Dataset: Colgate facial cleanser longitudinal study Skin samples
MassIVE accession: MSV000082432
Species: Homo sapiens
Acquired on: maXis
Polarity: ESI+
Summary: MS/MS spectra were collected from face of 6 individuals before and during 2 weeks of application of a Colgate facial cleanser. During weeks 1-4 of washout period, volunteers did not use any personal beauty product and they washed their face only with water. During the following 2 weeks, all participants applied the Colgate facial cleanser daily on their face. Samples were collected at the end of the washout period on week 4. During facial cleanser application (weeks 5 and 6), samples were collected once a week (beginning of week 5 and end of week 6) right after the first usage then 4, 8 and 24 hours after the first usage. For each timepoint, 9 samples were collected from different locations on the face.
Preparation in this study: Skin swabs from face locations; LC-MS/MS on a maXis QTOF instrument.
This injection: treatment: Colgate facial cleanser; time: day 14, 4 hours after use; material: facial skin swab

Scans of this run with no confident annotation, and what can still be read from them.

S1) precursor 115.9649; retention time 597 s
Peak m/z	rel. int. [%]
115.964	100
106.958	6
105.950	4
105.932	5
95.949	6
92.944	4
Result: Likely inorganic or metal-containing ion. This scan alone may not settle the call. (p = 0.74)

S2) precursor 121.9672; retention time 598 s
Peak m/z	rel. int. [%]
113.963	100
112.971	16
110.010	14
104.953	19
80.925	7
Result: Likely inorganic or metal-containing ion. (p = 0.80)

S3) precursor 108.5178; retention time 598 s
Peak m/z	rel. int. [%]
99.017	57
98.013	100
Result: Likely inorganic or metal-containing ion. This scan alone may not settle the call. (p = 0.78)

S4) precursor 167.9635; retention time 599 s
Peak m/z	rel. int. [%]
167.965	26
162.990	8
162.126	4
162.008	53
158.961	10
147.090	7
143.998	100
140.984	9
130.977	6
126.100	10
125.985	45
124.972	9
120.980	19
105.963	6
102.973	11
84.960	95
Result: Likely inorganic or metal-containing ion. (p = 0.80)

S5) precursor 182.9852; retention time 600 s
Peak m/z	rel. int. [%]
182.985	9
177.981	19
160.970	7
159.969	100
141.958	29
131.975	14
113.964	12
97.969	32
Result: Likely inorganic or metal-containing ion. (p = 0.80)

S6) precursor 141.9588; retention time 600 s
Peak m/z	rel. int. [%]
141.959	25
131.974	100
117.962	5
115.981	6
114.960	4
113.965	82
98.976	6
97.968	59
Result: Likely inorganic or metal-containing ion. (p = 0.80)
